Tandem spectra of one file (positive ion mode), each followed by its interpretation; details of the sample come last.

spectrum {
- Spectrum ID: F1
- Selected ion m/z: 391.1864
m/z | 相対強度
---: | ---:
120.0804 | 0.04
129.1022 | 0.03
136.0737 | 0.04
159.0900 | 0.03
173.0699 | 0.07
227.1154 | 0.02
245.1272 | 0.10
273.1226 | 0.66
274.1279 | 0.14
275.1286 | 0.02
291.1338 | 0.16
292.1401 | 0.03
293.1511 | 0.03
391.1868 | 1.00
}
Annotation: Precursor loses C6H10O4 to 245.1272. Tentative formulas, best first: C20H27N2O6+ (score 0.79, explains 94%). The first would be C20H26N2O6 as [M+H]+. Under C20H27N2O6+: main product ions: 291.1338 C15H19N2O4+, 273.1226 C15H17N2O3+, 245.1272 C14H17N2O2+, 173.0699 C10H9N2O+, 159.0900 C10H11N2+, 129.1022 C6H13N2O+, 120.0804 C8H10N+. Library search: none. Observed at 206 s.

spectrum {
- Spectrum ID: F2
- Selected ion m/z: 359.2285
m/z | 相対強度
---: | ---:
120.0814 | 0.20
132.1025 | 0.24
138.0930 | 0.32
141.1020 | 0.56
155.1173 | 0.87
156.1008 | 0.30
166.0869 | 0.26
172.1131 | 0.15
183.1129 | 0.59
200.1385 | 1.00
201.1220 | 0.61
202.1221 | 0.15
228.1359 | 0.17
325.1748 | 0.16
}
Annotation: Tentatively Asn-Ile-Leu, CCC(C)C(NC(=O)C(N)CC(N)=O)C(=O)NC(CC(C)C)C(=O)O or a related isomer (C16H30N4O5, [M+H]+). Likely class: Polypeptides. Observed at 210 s.
Peaks:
- 202.1221 C13H16NO+ (loss of C3H15N3O4)
- 201.1220 C9H17N2O3+ (loss of C7H14N2O2)
- 200.1385 C9H18N3O2+ (loss of C7H13NO3)
- 183.1129 C9H15N2O2+ (loss of C7H16N2O3)
- 172.1131 C12H14N+ (loss of C4H17N3O5)
- 166.0869 C9H12NO2+ (loss of C7H19N3O3)
- 155.1173 C8H15N2O+
- 141.1020 C7H13N2O+
- 138.0930 C8H12NO+
- 132.1025 C6H14NO2+
- 120.0814 C8H10N+

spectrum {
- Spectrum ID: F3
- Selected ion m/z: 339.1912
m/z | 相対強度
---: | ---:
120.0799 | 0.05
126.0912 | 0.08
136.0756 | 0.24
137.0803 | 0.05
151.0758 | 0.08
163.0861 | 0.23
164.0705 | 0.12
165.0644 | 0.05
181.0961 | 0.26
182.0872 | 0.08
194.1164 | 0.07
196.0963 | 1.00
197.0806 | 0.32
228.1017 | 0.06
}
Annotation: Tentative formulas, best first: C17H27N2O5+ (score 0.33, explains 92%). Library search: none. Observed at 220 s.

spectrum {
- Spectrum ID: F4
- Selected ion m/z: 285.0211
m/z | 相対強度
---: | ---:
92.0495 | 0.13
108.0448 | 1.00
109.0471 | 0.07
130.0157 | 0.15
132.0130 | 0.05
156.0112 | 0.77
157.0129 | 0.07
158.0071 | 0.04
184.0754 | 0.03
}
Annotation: [M+H]+ of C10H9ClN4O2S, probably Sulfachloropyridazine, Nc1ccc(S(=O)(=O)Nc2ccc(Cl)nn2)cc1. Likely class: Benzene and substituted derivatives. Observed at 215 s.
Peaks:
- 156.0112 C6H6NO2S+ (*S(=O)(=O)c1ccc(N)cc1)
- 132.0130 C4H6NO2S+ (loss of C6H4ClN3)
- 130.0157 C4H5ClN3+ (*Nc1ccc(Cl)nn1)
- 108.0448 C6H6NO+ (loss of C4H4ClN3OS)
- 92.0495 C6H6N+ (*c1ccc(N)cc1)
Ranked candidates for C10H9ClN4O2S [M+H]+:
- Sulfachloropyridazine, Nc1ccc(S(=O)(=O)Nc2ccc(Cl)nn2)cc1 88%
- Sulfaclozine, Nc1ccc(S(=O)(=O)Nc2cncc(Cl)n2)cc1 4%
- something else 8%

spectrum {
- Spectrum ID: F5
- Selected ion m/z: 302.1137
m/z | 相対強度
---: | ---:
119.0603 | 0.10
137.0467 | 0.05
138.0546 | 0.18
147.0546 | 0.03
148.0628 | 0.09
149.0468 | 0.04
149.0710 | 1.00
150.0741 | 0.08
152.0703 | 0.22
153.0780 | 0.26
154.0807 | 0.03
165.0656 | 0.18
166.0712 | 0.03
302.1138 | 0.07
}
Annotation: Tentatively Cc1ncc(CO)c(C=NNc2ccc(C(=O)O)cc2)c1O (C15H15N3O4, [M+H]+). Observed at 223 s.
Peaks:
- 302.1138 C15H16N3O4+ (precursor)
- 165.0656 C8H9N2O2+ (loss of C7H7NO2)
- 152.0703 C8H10NO2+ (loss of C7H6N2O2)
- 149.0710 C8H9N2O+ (loss of C7H7NO3)
- 138.0546 C7H8NO2+ (loss of C8H8N2O2)
- 119.0603 C7H7N2+ (loss of C8H9NO4)
Ranked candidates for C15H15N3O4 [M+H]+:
- Cc1ncc(CO)c(C=NNc2ccc(C(=O)O)cc2)c1O 54%
- Cc1ncc(CO)c(C=NN=Cc2ccc(O)c(O)c2)c1O 6%
- Cc1ncc(CO)c(C=NNC(=O)c2ccc(O)cc2)c1O 4%
- Cc1ncc(CO)c(C=NNc2cccc(C(=O)O)c2)c1O 3%
- something else 33%

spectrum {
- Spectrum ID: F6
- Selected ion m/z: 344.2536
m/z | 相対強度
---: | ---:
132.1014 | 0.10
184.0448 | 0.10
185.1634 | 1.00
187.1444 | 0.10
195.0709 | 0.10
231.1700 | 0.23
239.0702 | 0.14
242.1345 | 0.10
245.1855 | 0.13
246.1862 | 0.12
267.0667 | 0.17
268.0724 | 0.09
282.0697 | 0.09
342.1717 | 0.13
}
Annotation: Ion formula probably C17H34N3O4+. Observed at 223 s.
Peaks:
- 246.1862 C16H24NO+ (loss of CH10N2O3)
- 245.1855 C12H25N2O3+ (loss of C5H9NO)
- 231.1700 C11H23N2O3+ (loss of C6H11NO)
- 187.1444 C9H19N2O2+ (loss of C8H15NO2)
- 185.1634 C10H21N2O+ (loss of C7H13NO3)
- 132.1014 C6H14NO2+
Ranked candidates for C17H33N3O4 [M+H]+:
- Leu-Val-Ile, CCC(C)C(NC(=O)C(NC(=O)C(N)CC(C)C)C(C)C)C(=O)O 8%
- Ile-Val-Ile, CCC(C)C(N)C(=O)NC(C(=O)NC(C(=O)O)C(C)CC)C(C)C 5%
- Val-Ile-Leu, CCC(C)C(NC(=O)C(N)C(C)C)C(=O)NC(CC(C)C)C(=O)O 5%
- Val-Ile-Ile, CCC(C)C(NC(=O)C(NC(=O)C(N)C(C)C)C(C)CC)C(=O)O 3%
- Leu-Val-Leu, CC(C)CC(N)C(=O)NC(C(=O)NC(CC(C)C)C(=O)O)C(C)C 3%
- something else 76%

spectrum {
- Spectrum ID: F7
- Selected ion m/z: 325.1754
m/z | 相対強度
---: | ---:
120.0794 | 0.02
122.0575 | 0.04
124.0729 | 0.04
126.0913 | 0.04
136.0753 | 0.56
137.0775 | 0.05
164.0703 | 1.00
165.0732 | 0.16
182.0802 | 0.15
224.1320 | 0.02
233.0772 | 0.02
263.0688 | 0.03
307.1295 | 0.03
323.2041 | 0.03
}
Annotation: Ion formula probably C16H25N2O5+. The call may need more than this one scan. Observed at 225 s.
Peaks:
- 182.0802 C9H12NO3+ (loss of C7H13NO2)
- 164.0703 C9H10NO2+ (loss of C7H15NO3)
- 136.0753 C8H10NO+ (loss of C8H15NO4)
- 126.0913 C7H12NO+ (loss of C9H13NO4)

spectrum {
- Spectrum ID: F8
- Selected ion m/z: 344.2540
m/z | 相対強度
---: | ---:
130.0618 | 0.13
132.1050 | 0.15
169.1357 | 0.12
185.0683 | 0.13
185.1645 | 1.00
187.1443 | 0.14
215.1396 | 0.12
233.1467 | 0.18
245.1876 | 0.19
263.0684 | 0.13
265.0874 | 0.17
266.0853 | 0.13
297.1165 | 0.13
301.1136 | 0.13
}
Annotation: Ion C17H34N3O4+, likely [M+H]+ of C17H33N3O4; structure open. A better scan would help confirm this. Observed at 215 s.
Peaks:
- 245.1876 C12H25N2O3+ (loss of C5H9NO)
- 215.1396 C10H19N2O3+ (loss of C7H15NO)
- 187.1443 C9H19N2O2+ (loss of C8H15NO2)
- 185.1645 C10H21N2O+ (loss of C7H13NO3)
- 130.0618 C4H8N3O2+
Ranked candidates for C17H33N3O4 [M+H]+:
- Val-Ile-Ile, CCC(C)C(NC(=O)C(NC(=O)C(N)C(C)C)C(C)CC)C(=O)O 23%
- Val-Leu-Ile, CCC(C)C(NC(=O)C(CC(C)C)NC(=O)C(N)C(C)C)C(=O)O 12%
- Val-Ile-Leu, CCC(C)C(NC(=O)C(N)C(C)C)C(=O)NC(CC(C)C)C(=O)O 5%
- Val-Leu-Leu, CC(C)CC(NC(=O)C(CC(C)C)NC(=O)C(N)C(C)C)C(=O)O 3%
- something else 57%

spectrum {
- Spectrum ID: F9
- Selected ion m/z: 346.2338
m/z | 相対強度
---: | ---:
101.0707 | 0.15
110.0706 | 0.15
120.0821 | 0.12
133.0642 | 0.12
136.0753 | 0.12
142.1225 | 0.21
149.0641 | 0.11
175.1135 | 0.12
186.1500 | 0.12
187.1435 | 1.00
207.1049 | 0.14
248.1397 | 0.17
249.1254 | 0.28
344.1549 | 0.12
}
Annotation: Ion formula probably C21H32NO3+. A better scan would help confirm this. Some main peaks are unassigned, so the spectrum may be mixed. Observed at 197 s.

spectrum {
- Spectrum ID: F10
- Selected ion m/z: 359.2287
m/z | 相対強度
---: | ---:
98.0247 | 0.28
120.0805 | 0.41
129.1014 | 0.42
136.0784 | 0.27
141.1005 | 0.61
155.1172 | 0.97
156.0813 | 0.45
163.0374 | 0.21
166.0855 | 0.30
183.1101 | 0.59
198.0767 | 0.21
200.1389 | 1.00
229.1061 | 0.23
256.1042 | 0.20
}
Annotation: Tentatively Asn-Ile-Leu, CCC(C)C(NC(=O)C(N)CC(N)=O)C(=O)NC(CC(C)C)C(=O)O or a related isomer (C16H30N4O5, [M+H]+). A better scan would help confirm this. Observed at 203 s.
Peaks:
- 229.1061 C11H17O5+ (loss of C5H14N4)
- 200.1389 C9H18N3O2+ (loss of C7H13NO3)
- 198.0767 C9H12NO4+ (loss of C7H19N3O)
- 183.1101 C4H15N4O4+ (loss of C12H16O)
- 166.0855 C9H12NO2+ (loss of C7H19N3O3)
- 156.0813 C11H10N+
- 155.1172 C8H15N2O+
- 141.1005 C7H13N2O+
- 129.1014 C6H13N2O+
- 120.0805 C8H10N+
- 98.0247 C4H4NO2+

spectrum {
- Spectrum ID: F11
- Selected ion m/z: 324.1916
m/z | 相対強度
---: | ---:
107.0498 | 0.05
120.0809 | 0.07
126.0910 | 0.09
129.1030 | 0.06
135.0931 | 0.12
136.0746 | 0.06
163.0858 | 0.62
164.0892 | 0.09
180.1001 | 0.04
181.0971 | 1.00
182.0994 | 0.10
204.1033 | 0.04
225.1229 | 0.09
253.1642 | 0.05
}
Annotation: Ion formula probably C21H26NO2+. A better scan would help confirm this. Some main peaks are unassigned, so the spectrum may be mixed. Observed at 207 s.

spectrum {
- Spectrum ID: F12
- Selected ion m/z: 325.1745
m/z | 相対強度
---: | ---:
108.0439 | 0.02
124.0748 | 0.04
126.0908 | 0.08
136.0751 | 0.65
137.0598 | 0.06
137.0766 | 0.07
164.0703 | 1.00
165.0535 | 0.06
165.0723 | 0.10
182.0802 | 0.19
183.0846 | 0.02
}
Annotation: Ion formula probably C16H25N2O5+. The call may need more than this one scan. Observed at 227 s.
Peaks:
- 182.0802 C9H12NO3+ (loss of C7H13NO2)
- 165.0535 C9H9O3+ (loss of C7H16N2O2)
- 164.0703 C9H10NO2+ (loss of C7H15NO3)
- 137.0598 C8H9O2+ (loss of C8H16N2O3)
- 136.0751 C8H10NO+ (loss of C8H15NO4)
- 126.0908 C7H12NO+ (loss of C9H13NO4)

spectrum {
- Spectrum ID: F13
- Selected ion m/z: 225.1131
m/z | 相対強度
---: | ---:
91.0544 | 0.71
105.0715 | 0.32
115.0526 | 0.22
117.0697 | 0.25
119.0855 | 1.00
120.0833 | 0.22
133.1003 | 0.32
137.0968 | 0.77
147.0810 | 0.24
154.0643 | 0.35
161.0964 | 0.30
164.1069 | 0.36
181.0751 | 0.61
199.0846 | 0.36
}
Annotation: Composition C12H17O4+; not identified further. A better scan would help confirm this. Observed at 216 s.
Peaks:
- 161.0964 C11H13O+ (loss of CH2O2 + H2O)
- 147.0810 C10H11O+ (loss of C2H6O3)
- 137.0968 C9H13O+ (loss of C3H4O3)
- 133.1003 C10H13+ (loss of C2H4O4)
- 119.0855 C9H11+ (loss of C3H6O4)
- 117.0697 C9H9+ (loss of C3H8O4)
- 115.0526 C9H7+ (loss of C3H10O4)
- 105.0715 C8H9+ (loss of C4H8O4)
- 91.0544 C7H7+ (loss of C5H10O4)

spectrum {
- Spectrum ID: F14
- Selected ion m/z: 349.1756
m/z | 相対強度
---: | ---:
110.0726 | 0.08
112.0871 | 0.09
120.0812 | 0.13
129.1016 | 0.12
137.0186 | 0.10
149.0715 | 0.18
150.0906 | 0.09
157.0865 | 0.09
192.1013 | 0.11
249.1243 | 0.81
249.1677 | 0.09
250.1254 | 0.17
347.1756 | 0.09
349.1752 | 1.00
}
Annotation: Ion C18H25N2O5+, likely [M+H]+ of C18H24N2O5; structure open. A better scan would help confirm this. Observed at 211 s.
Peaks:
- 349.1752 C18H25N2O5+ (precursor)
- 249.1243 C13H17N2O3+ (loss of C5H8O2)
- 192.1013 C11H14NO2+ (loss of C7H11NO3)
- 157.0865 C8H13O3+ (loss of C10H12N2O2)
- 150.0906 C9H12NO+ (loss of C9H13NO4)
- 149.0715 C8H9N2O+
- 137.0186 C2H5N2O5+
- 129.1016 C6H13N2O+
- 120.0812 C8H10N+

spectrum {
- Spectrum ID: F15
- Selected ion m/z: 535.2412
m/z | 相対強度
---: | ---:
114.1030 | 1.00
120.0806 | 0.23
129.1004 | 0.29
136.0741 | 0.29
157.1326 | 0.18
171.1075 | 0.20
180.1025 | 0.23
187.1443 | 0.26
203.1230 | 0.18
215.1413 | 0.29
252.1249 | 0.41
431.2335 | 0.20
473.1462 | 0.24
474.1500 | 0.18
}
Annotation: No confident formula. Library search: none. Observed at 198 s.

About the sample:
Organism: Homo sapiens
Acquired on: maXis
Study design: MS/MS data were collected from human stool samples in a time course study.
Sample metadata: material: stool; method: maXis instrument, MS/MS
Study: Human Stool Study from Human Stool
